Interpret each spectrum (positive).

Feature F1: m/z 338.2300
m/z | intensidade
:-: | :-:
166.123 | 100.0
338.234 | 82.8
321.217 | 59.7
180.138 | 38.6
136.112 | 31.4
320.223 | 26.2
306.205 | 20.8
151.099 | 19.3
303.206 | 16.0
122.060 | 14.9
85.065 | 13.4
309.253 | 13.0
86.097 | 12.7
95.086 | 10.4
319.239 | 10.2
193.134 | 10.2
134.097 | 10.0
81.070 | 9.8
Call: Precursor loses CH4O to 306.205. Low-mass fragments fit 136.112 C9H14N+, 134.097 C9H12N+, 95.086 C7H11+, 86.097 C5H12N+, 85.065 C5H9O+, 81.070 C6H9+. No formula scored well. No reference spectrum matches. RT 2.6 min.

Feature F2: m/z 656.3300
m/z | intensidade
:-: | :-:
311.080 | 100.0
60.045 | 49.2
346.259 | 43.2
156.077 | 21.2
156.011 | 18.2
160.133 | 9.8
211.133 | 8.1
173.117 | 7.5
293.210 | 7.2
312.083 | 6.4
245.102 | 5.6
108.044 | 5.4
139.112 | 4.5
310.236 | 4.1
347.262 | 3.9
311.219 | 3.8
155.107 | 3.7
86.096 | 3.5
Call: Low-mass fragments fit 160.133 C8H18NO2+, 60.045 C2H6NO+. No formula scored well. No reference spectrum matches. RT 2.6 min.

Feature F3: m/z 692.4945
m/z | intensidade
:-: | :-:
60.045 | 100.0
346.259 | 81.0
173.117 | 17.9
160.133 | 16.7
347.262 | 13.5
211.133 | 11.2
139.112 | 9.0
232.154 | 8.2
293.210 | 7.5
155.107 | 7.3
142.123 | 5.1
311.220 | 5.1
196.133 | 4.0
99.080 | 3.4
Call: Low-mass fragments fit 60.045 C2H6NO+. Formula candidates: C36H70NO11+ 0.35. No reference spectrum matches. RT 2.6 min.

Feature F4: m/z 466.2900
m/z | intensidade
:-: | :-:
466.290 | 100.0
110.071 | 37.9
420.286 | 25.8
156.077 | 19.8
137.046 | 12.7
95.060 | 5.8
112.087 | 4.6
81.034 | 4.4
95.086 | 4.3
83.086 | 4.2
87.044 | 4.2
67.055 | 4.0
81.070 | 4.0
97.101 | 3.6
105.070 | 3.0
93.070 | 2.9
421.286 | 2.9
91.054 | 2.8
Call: Best ion formula, uncertain: C24H40N3O6+. Estimated probability 0.64. RT 2.7 min.
Annotated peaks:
- 466.290 = C24H40N3O6+ (precursor)
- 420.286 = C23H38N3O4+
- 156.077 = C6H10N3O2+
- 112.087 = C5H10N3+
- 110.071 = C5H8N3+
- 105.070 = C8H9+
- 97.101 = C7H13+
- 95.086 = C7H11+
- 95.060 = C5H7N2+
- 93.070 = C7H9+
- 91.054 = C7H7+
- 87.044 = C4H7O2+
- 83.086 = C6H11+
- 81.070 = C6H9+
- 81.034 = C5H5O+
- 67.055 = C5H7+

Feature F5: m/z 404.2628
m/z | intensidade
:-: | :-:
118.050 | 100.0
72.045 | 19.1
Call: Best ion formula, uncertain: C20H38NO7+. A better scan would help confirm this. Estimated probability 0.70. RT 2.7 min.
Annotated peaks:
- 118.050 = C4H8NO3+
- 72.045 = C3H6NO+

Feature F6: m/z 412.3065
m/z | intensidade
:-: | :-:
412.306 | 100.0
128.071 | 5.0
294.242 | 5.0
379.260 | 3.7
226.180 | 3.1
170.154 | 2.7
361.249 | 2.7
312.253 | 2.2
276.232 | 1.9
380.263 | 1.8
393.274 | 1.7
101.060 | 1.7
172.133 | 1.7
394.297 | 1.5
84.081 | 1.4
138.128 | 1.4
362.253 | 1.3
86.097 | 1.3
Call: Best ion formula, uncertain: C23H42NO5+. Estimated probability 0.86. RT 2.7 min.
Chance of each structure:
- Gemeprost, CCCCC(C)(C)C(O)C=CC1C(O)CC(=O)C1CCCCC=CC(=O)OC as [M+NH4]+ 10%
- CC(C)(C)OC(=O)N1C(CC2CCCCC2)C(CCCCCC(=O)O)OC1(C)C as [M+H]+ 3%
- not listed 87%
Annotated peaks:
- 412.306 = C23H42NO5+ (precursor)
- 394.297 = C23H40NO4+
- 312.253 = C18H34NO3+
- 294.242 = C18H32NO2+
- 276.232 = C18H30NO+
- 226.180 = C13H24NO2+
- 172.133 = C9H18NO2+
- 170.154 = C10H20NO+
- 138.128 = C9H16N+
- 128.071 = C6H10NO2+
- 101.060 = C5H9O2+
- 86.097 = C5H12N+
- 84.081 = C5H10N+

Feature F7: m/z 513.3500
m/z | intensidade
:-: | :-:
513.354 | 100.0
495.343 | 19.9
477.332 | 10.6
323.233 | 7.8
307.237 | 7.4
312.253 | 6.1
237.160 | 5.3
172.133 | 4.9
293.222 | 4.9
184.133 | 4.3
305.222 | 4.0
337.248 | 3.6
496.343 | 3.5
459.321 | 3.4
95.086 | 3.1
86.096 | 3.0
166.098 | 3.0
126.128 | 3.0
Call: Low-mass fragments fit 126.128 C8H16N+, 95.086 C7H11+, 86.096 C5H12N+. Commonly read as 86.096 (leucine or isoleucine immonium), though other structures fit. Formula candidates: C27H49N2O7+ 0.48. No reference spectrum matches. RT 2.7 min.

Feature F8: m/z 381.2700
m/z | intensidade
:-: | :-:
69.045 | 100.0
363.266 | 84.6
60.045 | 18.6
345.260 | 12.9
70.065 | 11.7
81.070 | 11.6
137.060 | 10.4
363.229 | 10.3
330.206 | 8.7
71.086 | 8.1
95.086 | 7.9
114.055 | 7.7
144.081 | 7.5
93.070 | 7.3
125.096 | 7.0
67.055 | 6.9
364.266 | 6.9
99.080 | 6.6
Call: Low-mass fragments fit 144.081 C10H10N+, 137.060 C8H9O2+, 114.055 C5H8NO2+, 95.086 C7H11+, 93.070 C7H9+, 81.070 C6H9+, 71.086 C5H11+, 70.065 C4H8N+, 69.045 C3H5N2+, 67.055 C5H7+, 60.045 C2H6NO+. No formula scored well. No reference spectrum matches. RT 2.7 min.

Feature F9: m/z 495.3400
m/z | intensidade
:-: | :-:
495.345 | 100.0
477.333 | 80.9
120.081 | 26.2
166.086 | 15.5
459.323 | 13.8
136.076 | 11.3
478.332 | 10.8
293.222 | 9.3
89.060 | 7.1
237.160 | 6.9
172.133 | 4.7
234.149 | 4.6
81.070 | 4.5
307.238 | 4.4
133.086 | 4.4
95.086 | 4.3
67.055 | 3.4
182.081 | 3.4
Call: Formula candidates: C27H47N2O6+ 0.54. If right, neutral C27H46N2O6, [M+H]+. If C27H47N2O6+: fragment formulas: 477.333 C27H45N2O5+, 459.323 C27H43N2O4+, 307.238 C18H31N2O2+, 293.222 C17H29N2O2+, 237.160 C13H21N2O2+, 234.149 C14H20NO2+, 182.081 C9H12NO3+, 172.133 C9H18NO2+, 166.086 C9H12NO2+, 136.076 C8H10NO+, 120.081 C8H10N+, 95.086 C7H11+, 81.070 C6H9+, 67.055 C5H7+. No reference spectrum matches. RT 2.8 min.

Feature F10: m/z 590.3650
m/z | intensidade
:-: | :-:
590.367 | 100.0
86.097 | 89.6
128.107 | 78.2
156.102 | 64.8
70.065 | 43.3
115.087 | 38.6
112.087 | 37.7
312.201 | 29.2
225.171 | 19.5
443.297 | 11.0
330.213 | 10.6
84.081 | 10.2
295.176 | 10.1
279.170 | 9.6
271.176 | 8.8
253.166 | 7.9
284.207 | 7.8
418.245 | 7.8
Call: Low-mass fragments fit 156.102 C8H14NO2+, 115.087 C5H11N2O+, 86.097 C5H12N+, 84.081 C5H10N+, 70.065 C4H8N+. Commonly read as 86.097 (leucine or isoleucine immonium), 70.065 (proline immonium), though other structures fit. No formula scored well. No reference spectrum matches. RT 2.8 min.

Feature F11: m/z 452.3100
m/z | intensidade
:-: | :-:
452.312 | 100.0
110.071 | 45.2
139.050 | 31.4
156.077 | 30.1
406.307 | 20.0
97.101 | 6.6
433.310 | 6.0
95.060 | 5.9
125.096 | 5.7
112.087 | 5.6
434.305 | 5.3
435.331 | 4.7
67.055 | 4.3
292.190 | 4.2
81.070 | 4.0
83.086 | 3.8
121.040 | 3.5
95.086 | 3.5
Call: C24H42N3O5+; most likely C24H41N3O5 as [M+H]+. No structure assigned. Estimated probability 0.80. RT 2.9 min.
Chance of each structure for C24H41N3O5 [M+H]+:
- O=C(O)CCCCCCCCCCCCCCCCC(=O)NC(Cc1cnc[nH]1)C(=O)O (in silico) 11%
- not listed 89%
Annotated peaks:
- 452.312 = C24H42N3O5+ (precursor)
- 406.307 = C23H40N3O3+
- 292.190 = C17H26NO3+
- 156.077 = C6H10N3O2+
- 139.050 = C6H7N2O2+
- 125.096 = C8H13O+
- 121.040 = C6H5N2O+
- 112.087 = C5H10N3+
- 110.071 = C5H8N3+
- 97.101 = C7H13+
- 95.086 = C7H11+
- 95.060 = C5H7N2+
- 83.086 = C6H11+
- 81.070 = C6H9+
- 67.055 = C5H7+

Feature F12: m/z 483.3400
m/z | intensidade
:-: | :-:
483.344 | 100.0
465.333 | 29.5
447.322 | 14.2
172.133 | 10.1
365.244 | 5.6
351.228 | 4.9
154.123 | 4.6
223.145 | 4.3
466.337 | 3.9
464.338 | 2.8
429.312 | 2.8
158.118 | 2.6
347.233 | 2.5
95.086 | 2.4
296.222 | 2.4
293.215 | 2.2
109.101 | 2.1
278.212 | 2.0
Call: Low-mass fragments fit 158.118 C8H16NO2+, 109.101 C8H13+, 95.086 C7H11+. No formula scored well. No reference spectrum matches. RT 2.9 min.

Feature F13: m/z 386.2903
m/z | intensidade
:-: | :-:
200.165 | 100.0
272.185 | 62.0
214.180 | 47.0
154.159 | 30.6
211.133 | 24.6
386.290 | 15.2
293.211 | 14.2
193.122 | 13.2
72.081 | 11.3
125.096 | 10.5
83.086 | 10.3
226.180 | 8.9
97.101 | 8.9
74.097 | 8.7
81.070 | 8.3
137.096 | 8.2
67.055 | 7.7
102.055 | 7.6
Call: C21H40NO5+; most likely C21H39NO5 as [M+H]+. No structure assigned. Estimated probability 0.71. RT 2.9 min.
Annotated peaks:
- 386.290 = C21H40NO5+ (precursor)
- 293.211 = C18H29O3+
- 272.185 = C14H26NO4+
- 226.180 = C13H24NO2+
- 214.180 = C12H24NO2+
- 211.133 = C12H19O3+
- 200.165 = C11H22NO2+
- 193.122 = C12H17O2+
- 154.159 = C10H20N+
- 137.096 = C9H13O+
- 125.096 = C8H13O+
- 102.055 = C4H8NO2+
- 97.101 = C7H13+
- 83.086 = C6H11+
- 81.070 = C6H9+
- 74.097 = C4H12N+
- 72.081 = C4H10N+
- 67.055 = C5H7+

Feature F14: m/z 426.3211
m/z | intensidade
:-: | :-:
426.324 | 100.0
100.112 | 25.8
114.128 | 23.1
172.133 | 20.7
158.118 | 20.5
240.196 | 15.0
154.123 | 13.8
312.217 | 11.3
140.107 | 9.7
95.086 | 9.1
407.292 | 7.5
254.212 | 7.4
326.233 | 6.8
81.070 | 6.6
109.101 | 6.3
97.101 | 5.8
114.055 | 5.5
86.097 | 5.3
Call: Best ion formula, uncertain: C24H44NO5+. Estimated probability 0.64. RT 2.9 min.
Annotated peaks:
- 426.324 = C24H44NO5+ (precursor)
- 326.233 = C18H32NO4+
- 312.217 = C17H30NO4+
- 254.212 = C15H28NO2+
- 240.196 = C14H26NO2+
- 172.133 = C9H18NO2+
- 158.118 = C8H16NO2+
- 154.123 = C9H16NO+
- 140.107 = C8H14NO+
- 114.128 = C7H16N+
- 114.055 = C5H8NO2+
- 109.101 = C8H13+
- 100.112 = C6H14N+
- 97.101 = C7H13+
- 95.086 = C7H11+
- 86.097 = C5H12N+
- 81.070 = C6H9+

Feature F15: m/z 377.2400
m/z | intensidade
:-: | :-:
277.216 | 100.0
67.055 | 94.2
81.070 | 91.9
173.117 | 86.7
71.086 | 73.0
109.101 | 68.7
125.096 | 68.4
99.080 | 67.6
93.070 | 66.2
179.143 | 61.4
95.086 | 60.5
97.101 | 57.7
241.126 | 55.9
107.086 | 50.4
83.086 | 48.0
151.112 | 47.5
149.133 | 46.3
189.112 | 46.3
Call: Low-mass fragments fit 149.133 C11H17+, 109.101 C8H13+, 107.086 C8H11+, 97.101 C7H13+, 95.086 C7H11+, 93.070 C7H9+, 83.086 C6H11+, 81.070 C6H9+, 71.086 C5H11+, 67.055 C5H7+. Formula candidates: C16H33N4O6+ 0.10. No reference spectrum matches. RT 3.0 min.

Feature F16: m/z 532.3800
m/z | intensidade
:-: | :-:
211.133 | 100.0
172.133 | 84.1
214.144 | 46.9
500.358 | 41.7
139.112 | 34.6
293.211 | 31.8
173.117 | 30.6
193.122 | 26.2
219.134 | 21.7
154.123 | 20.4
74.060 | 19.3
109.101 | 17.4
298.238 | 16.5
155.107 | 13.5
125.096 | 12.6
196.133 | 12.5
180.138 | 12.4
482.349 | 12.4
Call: Low-mass fragments fit 109.101 C8H13+, 74.060 C3H8NO+. No formula scored well. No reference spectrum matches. RT 3.0 min.

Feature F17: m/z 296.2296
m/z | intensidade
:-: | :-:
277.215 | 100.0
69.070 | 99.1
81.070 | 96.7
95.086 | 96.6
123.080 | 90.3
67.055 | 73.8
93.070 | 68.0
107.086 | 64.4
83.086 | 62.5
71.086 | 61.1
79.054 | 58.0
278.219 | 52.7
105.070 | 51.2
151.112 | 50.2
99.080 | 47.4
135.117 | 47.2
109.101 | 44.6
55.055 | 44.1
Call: Tentatively the lipid FA 18:3;O (C18H30O3, [M+H]+). What was isolated is the M+1 isotope of that ion. Estimated probability 0.51. RT 3.0 min.

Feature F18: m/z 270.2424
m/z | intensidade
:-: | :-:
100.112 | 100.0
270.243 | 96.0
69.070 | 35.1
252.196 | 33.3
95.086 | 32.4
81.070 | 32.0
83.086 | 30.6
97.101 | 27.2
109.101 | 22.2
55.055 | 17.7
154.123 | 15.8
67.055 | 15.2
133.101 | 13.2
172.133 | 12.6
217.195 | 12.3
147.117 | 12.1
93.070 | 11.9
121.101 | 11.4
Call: Best ion formula, uncertain: C16H32NO2+. Estimated probability 0.88. RT 3.0 min.
Annotated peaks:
- 270.243 = C16H32NO2+ (precursor)
- 217.195 = C16H25+
- 172.133 = C9H18NO2+
- 154.123 = C9H16NO+
- 147.117 = C11H15+
- 133.101 = C10H13+
- 109.101 = C8H13+
- 100.112 = C6H14N+
- 97.101 = C7H13+
- 95.086 = C7H11+
- 93.070 = C7H9+
- 83.086 = C6H11+
- 81.070 = C6H9+
- 69.070 = C5H9+
- 67.055 = C5H7+
- 55.055 = C4H7+

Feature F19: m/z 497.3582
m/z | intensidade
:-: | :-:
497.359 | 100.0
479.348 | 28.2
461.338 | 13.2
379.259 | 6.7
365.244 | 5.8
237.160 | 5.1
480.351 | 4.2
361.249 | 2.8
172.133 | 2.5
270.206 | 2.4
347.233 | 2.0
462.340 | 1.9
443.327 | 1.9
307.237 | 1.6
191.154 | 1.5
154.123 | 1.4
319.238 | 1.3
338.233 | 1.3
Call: Best ion formula, uncertain: C27H49N2O6+. A better scan would help confirm this. Estimated probability 0.74. RT 3.0 min.
Annotated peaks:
- 497.359 = C27H49N2O6+ (precursor)
- 479.348 = C27H47N2O5+
- 461.338 = C27H45N2O4+
- 443.327 = C27H43N2O3+
- 379.259 = C21H35N2O4+
- 365.244 = C20H33N2O4+
- 338.233 = C19H32NO4+
- 319.238 = C19H31N2O2+
- 307.237 = C18H31N2O2+
- 270.206 = C15H28NO3+
- 237.160 = C13H21N2O2+
- 191.154 = C12H19N2+
- 172.133 = C9H18NO2+
- 154.123 = C9H16NO+

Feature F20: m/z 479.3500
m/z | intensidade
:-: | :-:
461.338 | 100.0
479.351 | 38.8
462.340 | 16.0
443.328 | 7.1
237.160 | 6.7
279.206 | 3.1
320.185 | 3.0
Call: Formula candidates: C27H47N2O5+ 0.29. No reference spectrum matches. RT 3.0 min.

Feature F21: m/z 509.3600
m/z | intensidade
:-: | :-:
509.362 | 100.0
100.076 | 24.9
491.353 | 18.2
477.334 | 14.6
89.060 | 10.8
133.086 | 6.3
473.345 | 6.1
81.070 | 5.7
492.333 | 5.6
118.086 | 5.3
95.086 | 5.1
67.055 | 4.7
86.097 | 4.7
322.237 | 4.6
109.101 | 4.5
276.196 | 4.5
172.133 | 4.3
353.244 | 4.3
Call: Best ion formula, uncertain: C28H49N2O6+. This ion alone may not settle the call. Estimated probability 0.61. RT 3.0 min.
Annotated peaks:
- 509.362 = C28H49N2O6+ (precursor)
- 492.333 = C28H46NO6+
- 477.334 = C27H45N2O5+
- 353.244 = C19H33N2O4+
- 322.237 = C19H32NO3+
- 276.196 = C17H26NO2+
- 172.133 = C9H18NO2+
- 118.086 = C5H12NO2+
- 109.101 = C8H13+
- 100.076 = C5H10NO+
- 95.086 = C7H11+
- 86.097 = C5H12N+
- 81.070 = C6H9+
- 67.055 = C5H7+

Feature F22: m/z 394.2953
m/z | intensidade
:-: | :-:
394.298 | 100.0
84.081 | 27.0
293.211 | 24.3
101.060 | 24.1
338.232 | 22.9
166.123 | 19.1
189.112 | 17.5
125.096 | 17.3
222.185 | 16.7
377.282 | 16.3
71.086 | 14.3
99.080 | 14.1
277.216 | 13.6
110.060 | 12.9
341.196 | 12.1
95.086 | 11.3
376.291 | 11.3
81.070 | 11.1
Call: Precursor loses C4H8 to 338.232. Formula candidates: C23H40NO4+ 0.57. If C23H40NO4+: fragments: 338.232 C19H32NO4+, 293.211 C18H29O3+, 277.216 C18H29O2+, 222.185 C14H24NO+, 189.112 C9H17O4+, 166.123 C10H16NO+, 125.096 C8H13O+, 110.060 C6H8NO+, 101.060 C5H9O2+, 99.080 C6H11O+, 95.086 C7H11+, 84.081 C5H10N+, 81.070 C6H9+, 71.086 C5H11+. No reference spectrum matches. RT 3.0 min.

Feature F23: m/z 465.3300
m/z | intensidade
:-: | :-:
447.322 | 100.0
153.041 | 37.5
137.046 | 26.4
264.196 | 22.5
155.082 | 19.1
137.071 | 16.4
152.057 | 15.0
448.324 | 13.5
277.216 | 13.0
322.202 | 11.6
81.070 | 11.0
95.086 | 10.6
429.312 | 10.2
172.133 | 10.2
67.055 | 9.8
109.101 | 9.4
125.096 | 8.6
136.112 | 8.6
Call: Low-mass fragments fit 155.082 C7H11N2O2+, 136.112 C9H14N+, 125.096 C8H13O+, 109.101 C8H13+, 95.086 C7H11+, 81.070 C6H9+, 67.055 C5H7+. No formula scored well. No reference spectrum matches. RT 3.1 min.

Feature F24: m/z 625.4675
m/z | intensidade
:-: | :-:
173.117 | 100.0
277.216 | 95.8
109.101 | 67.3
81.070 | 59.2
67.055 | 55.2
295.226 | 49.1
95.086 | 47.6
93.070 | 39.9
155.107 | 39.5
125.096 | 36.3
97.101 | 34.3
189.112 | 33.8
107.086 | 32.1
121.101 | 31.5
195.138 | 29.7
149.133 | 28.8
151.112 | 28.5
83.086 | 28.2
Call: Formula candidates: C36H65O8+ 0.78. If right, neutral C36H64O8, [M+H]+. If C36H65O8+: assigned ions: 295.226 C18H31O3+, 277.216 C18H29O2+, 195.138 C12H19O2+, 189.112 C9H17O4+, 173.117 C9H17O3+, 155.107 C9H15O2+, 151.112 C10H15O+, 149.133 C11H17+, 125.096 C8H13O+, 109.101 C8H13+, 107.086 C8H11+, 97.101 C7H13+, 95.086 C7H11+, 93.070 C7H9+, 83.086 C6H11+, 81.070 C6H9+, 67.055 C5H7+. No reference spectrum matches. RT 3.1 min.

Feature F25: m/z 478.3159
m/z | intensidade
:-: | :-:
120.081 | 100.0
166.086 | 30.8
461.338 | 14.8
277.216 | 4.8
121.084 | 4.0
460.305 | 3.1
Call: C27H44NO6+; most likely C27H43NO6 as [M+H]+. No structure assigned. Estimated probability 0.83. RT 3.1 min.
Annotated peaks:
- 277.216 = C18H29O2+
- 166.086 = C9H12NO2+
- 120.081 = C8H10N+

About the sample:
Source given for the study: environmental samples
Mass spectrometer: Q Exactive
Study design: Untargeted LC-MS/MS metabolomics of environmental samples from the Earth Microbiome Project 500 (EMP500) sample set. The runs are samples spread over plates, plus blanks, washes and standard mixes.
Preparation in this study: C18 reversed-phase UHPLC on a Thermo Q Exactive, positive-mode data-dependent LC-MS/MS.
Sample: method: C18 reversed-phase UHPLC, Q Exactive, positive mode
Data set: EMP 500 Metabolomics
Keywords: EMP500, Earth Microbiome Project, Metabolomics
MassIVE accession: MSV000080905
